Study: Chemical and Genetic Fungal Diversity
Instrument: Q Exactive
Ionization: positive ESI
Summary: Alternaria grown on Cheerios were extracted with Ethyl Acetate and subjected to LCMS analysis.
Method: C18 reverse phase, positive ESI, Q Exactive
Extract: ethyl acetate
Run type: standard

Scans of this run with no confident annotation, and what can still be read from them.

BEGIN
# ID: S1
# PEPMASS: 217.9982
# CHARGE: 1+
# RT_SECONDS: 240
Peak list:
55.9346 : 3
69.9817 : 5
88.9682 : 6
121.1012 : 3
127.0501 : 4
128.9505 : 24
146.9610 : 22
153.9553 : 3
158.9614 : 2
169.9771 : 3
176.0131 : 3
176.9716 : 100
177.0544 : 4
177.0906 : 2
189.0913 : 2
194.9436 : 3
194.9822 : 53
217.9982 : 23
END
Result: Reads as inorganic or metal-containing ion.

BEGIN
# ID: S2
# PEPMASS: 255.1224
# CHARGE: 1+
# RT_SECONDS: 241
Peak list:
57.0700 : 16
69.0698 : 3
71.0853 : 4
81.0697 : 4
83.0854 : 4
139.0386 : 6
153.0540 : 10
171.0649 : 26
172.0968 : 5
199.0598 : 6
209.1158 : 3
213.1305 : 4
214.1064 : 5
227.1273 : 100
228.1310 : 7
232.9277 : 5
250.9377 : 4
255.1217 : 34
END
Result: Tentative composition C13H19O5+.
Annotated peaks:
- 57.0700 = C4H9+
- 139.0386 = C7H7O3+
- 153.0540 = C8H9O3+
- 171.0649 = C8H11O4+
- 199.0598 = C9H11O5+
- 227.1273 = C12H19O4+
- 255.1217 = C13H19O5+ (precursor)

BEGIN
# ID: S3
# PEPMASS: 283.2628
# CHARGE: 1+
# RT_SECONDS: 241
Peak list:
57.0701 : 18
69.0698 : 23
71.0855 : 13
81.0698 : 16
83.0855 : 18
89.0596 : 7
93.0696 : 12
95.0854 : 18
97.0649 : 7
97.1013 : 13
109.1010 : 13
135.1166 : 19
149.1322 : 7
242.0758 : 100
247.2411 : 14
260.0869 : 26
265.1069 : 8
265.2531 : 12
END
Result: The ion is C18H35O2+. Class: Fatty Acyls.
Annotated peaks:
- 57.0701 = C4H9+
- 69.0698 = C5H9+
- 71.0855 = C5H11+
- 81.0698 = C6H9+
- 83.0855 = C6H11+
- 93.0696 = C7H9+
- 95.0854 = C7H11+
- 97.0649 = C6H9O+
- 97.1013 = C7H13+
- 109.1010 = C8H13+
- 135.1166 = C10H15+
- 149.1322 = C11H17+
- 247.2411 = C18H31+
- 265.2531 = C18H33O+

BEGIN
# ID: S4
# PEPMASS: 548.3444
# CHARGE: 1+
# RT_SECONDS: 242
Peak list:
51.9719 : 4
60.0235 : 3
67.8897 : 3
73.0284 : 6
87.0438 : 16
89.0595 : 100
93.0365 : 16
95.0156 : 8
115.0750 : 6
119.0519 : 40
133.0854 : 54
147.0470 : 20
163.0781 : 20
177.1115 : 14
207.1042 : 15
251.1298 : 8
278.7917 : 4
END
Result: By mass alone: 133.0854 C6H13O3+, 115.0750 C6H11O2+, 89.0595 C4H9O2+, 87.0438 C4H7O2+, 73.0284 C3H5O2+. Possible markers: 133.0854 (polyethylene glycol unit), 89.0595 (polyethylene glycol unit). No confident formula. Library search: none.

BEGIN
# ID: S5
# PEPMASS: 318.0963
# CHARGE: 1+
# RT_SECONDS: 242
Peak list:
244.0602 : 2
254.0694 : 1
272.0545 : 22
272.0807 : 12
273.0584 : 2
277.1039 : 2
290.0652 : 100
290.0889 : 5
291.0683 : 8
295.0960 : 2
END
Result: Ion C16H16NO6+, likely [M+H]+ of C16H15NO6; structure open.
Annotated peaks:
- 272.0545 = C14H10NO5+
- 290.0652 = C14H12NO6+

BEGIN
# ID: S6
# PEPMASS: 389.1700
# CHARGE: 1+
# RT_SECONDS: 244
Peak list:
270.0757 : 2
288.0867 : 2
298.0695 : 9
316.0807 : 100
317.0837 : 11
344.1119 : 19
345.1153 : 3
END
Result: Tentative composition C20H25N2O6+.
Annotated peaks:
- 316.0807 = C16H14NO6+
- 344.1119 = C18H18NO6+

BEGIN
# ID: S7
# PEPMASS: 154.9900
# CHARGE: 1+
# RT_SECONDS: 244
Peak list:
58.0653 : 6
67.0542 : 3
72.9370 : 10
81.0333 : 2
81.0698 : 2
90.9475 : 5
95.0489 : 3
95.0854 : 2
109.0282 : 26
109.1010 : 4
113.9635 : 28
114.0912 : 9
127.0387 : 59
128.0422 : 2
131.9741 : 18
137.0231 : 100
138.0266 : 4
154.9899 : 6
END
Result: Probably not a sample metabolite as such: iron adduct ion, FeC4H7N2O+. This scan alone may not settle the call.

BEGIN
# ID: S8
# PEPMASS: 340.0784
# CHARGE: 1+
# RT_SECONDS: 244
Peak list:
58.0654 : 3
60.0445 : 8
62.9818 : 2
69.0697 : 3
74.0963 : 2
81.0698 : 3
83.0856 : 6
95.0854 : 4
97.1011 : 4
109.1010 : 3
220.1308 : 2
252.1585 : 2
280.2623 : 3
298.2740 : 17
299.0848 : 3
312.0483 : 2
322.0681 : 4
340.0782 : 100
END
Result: Neutral losses: H2O to 322.0681, C2H4 to 312.0483. By mass alone: 109.1010 C8H13+, 97.1011 C7H13+, 95.0854 C7H11+, 83.0856 C6H11+, 81.0698 C6H9+, 74.0963 C4H12N+, 69.0697 C5H9+, 60.0445 C2H6NO+, 58.0654 C3H8N+. No confident formula. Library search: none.

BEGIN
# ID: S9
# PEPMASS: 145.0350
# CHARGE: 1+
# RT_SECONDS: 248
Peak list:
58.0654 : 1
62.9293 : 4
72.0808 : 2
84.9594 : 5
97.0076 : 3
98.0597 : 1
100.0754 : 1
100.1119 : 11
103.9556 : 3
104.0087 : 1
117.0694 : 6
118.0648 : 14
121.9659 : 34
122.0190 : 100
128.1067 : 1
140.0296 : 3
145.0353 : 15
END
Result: No confident formula. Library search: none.

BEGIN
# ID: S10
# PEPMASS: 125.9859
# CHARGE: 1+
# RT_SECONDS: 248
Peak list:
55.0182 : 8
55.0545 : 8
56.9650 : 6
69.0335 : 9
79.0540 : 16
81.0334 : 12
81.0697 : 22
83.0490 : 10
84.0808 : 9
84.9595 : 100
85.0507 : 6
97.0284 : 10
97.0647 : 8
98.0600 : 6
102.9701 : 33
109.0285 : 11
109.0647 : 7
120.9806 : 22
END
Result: Probably not a sample metabolite as such: calcium adduct ion, CaC3H4NO2+.

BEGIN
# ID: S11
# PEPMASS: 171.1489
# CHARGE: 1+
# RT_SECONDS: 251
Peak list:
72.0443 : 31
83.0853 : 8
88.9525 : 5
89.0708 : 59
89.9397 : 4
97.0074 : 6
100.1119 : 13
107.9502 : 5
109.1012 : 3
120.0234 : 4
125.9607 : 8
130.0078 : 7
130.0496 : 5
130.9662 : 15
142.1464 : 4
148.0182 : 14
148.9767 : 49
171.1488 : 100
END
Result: Tentatively 3-Cyclohexyl-1,1-dimethylurea, CN(C)C(=O)NC1CCCCC1 (C9H18N2O, [M+H]+).
Annotated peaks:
- 72.0443 = C3H6NO+
- 83.0853 = C6H11+
- 89.0708 = C3H9N2O+
- 100.1119 = C6H14N+
- 109.1012 = C8H13+
- 171.1488 = C9H19N2O+ (precursor)
Possible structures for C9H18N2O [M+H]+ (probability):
- 3-Cyclohexyl-1,1-dimethylurea, CN(C)C(=O)NC1CCCCC1 (57%)
- other (43%)

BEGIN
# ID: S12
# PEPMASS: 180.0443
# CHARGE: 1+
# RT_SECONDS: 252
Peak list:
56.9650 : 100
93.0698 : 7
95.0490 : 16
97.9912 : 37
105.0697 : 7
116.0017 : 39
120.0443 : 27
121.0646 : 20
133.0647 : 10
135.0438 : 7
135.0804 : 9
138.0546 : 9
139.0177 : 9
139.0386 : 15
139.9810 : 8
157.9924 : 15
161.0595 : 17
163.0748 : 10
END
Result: By mass alone: 105.0697 C8H9+. No confident formula. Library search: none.

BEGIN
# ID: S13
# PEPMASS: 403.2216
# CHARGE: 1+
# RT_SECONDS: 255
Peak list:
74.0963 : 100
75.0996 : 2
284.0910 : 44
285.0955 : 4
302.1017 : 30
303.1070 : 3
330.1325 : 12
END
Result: Tentative composition C22H31N2O5+.
Annotated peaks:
- 74.0963 = C4H12N+
- 302.1017 = C16H16NO5+
- 330.1325 = C18H20NO5+

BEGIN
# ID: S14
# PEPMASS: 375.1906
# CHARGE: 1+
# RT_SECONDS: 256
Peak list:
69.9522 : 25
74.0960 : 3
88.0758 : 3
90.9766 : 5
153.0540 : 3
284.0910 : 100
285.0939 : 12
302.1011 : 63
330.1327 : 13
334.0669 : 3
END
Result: Tentative composition C20H27N2O5+. Much of the strong signal is not assigned to this ion.

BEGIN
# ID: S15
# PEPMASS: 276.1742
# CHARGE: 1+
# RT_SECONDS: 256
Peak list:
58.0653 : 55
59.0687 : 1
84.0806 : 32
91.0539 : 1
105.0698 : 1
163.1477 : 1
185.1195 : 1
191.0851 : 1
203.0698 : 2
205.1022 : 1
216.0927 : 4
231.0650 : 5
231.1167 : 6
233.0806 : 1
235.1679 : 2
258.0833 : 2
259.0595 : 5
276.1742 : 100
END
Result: Tentatively cyclobenzaprine, CN(C)CCC=C1c2ccccc2C=Cc2ccccc21 (C20H21N, [M+H]+). Class: Dibenzocycloheptenes.
Annotated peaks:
- 58.0653 = C3H8N+
- 84.0806 = C5H10N+
- 231.1167 = C18H15+
- 276.1742 = C20H22N+ (precursor)
Possible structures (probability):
- cyclobenzaprine, CN(C)CCC=C1c2ccccc2C=Cc2ccccc21 as [M+H]+ (57%)
- CN(C)CC1C2c3ccccc3C3C(c4ccccc42)C13 as [M+H]+ (15%)
- CN(C)CCC=C1C=c2ccccc2=Cc2ccccc21 as [M+H]+ (9%)
- E-10-Hydroxyamitriptyline, CN(C)CCC=C1c2ccccc2CC(O)c2ccccc21 as [M+H-H2O]+ (5%)
- other (14%)

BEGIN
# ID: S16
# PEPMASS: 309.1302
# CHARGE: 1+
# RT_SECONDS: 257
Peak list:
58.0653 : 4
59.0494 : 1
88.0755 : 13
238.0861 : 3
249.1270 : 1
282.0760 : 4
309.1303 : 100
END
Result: Tentative composition C14H22NaO6+. This scan alone may not settle the call.

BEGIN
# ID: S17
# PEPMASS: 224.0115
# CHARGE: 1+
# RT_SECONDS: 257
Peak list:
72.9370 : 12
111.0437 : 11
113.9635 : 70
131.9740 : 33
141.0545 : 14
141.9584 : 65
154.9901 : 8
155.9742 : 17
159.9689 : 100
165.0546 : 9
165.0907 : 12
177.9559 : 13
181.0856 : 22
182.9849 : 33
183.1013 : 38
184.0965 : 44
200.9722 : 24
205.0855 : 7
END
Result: Probably not a sample metabolite as such: iron adduct ion, FeC7H10N3O2+.

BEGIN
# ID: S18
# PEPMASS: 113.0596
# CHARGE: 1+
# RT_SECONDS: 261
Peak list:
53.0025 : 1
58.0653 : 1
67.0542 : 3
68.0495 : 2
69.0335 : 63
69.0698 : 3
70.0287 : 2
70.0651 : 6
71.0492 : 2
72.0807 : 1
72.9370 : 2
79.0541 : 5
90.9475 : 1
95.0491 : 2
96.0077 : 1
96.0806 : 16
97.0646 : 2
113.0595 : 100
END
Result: Tentatively (Hydroxyethyl)methacrylate, C=C(C)C(=O)OCCO (C6H10O3, [M+H-H2O]+).
Annotated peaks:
- 67.0542 = C5H7+
- 69.0335 = C4H5O+
- 69.0698 = C5H9+
- 113.0595 = C6H9O2+ (precursor)
Possible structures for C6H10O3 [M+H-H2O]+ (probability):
- (Hydroxyethyl)methacrylate, C=C(C)C(=O)OCCO (67%)
- other (33%)

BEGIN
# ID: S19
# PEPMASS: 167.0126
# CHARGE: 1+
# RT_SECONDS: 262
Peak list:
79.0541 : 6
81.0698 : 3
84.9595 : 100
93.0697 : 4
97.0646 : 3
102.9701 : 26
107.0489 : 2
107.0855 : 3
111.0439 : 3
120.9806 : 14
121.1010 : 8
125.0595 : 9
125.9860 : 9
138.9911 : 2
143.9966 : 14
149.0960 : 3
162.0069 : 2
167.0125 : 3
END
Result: Reads as inorganic or metal-containing ion.

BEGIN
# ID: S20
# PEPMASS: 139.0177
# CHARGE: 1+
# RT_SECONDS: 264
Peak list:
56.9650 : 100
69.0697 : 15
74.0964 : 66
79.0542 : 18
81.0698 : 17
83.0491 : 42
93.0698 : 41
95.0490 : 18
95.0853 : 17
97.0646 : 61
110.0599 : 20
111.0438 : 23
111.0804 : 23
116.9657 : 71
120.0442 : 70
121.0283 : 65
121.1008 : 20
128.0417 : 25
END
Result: Probably not a sample metabolite as such: calcium adduct ion, CaC4H7N2O+. This scan alone may not settle the call.

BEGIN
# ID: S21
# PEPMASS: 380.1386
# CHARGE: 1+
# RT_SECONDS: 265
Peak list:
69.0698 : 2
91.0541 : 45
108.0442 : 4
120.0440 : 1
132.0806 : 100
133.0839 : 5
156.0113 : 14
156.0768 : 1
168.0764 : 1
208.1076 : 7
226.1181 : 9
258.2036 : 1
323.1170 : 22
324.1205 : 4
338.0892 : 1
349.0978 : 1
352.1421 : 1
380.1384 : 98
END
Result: Likely Benzomalvin B, CN1C(=O)c2ccccc2-n2c(nc3ccccc3c2=O)C1=Cc1ccccc1 (C24H17N3O2, [M+H]+). Class: Pyrimidodiazepines.
Annotated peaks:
- 91.0541 = C7H7+ benzyl/tropylium
- 108.0442 = C6H6NO+
- 132.0806 = C9H10N+
- 323.1170 = C22H15N2O+
- 380.1384 = C24H18N3O2+ (precursor)
Possible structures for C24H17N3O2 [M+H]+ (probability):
- Benzomalvin B, CN1C(=O)c2ccccc2-n2c(nc3ccccc3c2=O)C1=Cc1ccccc1 (71%)
- other (29%)

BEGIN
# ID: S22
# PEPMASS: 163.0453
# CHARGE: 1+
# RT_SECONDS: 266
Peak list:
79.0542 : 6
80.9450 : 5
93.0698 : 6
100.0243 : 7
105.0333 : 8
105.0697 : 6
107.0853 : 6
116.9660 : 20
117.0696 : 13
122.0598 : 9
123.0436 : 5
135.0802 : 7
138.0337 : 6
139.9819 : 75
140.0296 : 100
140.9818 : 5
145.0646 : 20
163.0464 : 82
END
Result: By mass alone: 117.0696 C9H9+. No confident formula. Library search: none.

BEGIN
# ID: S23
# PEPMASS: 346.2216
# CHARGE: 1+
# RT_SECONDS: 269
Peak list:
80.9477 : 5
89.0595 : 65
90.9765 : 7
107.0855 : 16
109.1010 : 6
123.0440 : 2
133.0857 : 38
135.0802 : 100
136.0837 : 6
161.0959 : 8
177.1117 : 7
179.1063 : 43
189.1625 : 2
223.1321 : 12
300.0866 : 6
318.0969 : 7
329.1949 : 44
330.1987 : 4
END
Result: Tentatively Cc1ccc(OCCOCCOCCOCCOCCO)cc1 or a related isomer (C17H28O6, [M+NH4]+).
Annotated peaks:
- 89.0595 = C4H9O2+
- 107.0855 = C8H11+
- 109.1010 = C8H13+
- 133.0857 = C6H13O3+
- 135.0802 = C9H11O+
- 161.0959 = C11H13O+
- 177.1117 = C8H17O4+
- 179.1063 = C11H15O2+
- 329.1949 = C17H29O6+
Possible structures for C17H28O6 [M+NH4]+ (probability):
- Cc1ccc(OCCOCCOCCOCCOCCO)cc1 (33%)
- Cc1cccc(OCCOCCOCCOCCOCCO)c1 (in silico) (4%)
- Cc1ccccc1OCCOCCOCCOCCOCCO (in silico) (3%)
- other (60%)

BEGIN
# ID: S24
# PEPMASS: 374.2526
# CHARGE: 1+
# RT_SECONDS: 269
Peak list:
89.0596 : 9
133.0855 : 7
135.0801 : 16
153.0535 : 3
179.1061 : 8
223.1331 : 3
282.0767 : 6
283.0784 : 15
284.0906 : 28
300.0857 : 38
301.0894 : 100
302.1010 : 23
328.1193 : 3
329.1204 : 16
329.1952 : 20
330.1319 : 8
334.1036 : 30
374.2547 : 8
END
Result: The ion is C19H36NO6+. This scan alone may not settle the call. Much of the strong signal is not assigned to this ion.

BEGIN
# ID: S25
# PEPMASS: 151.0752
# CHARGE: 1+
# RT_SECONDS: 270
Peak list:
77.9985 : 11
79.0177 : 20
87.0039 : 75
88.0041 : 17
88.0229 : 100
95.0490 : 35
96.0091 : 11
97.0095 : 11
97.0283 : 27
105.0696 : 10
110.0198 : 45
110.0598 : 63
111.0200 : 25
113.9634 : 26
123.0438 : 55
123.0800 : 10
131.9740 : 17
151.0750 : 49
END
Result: The ion is C9H11O2+. This scan alone may not settle the call. Much of the strong signal is not assigned to this ion.
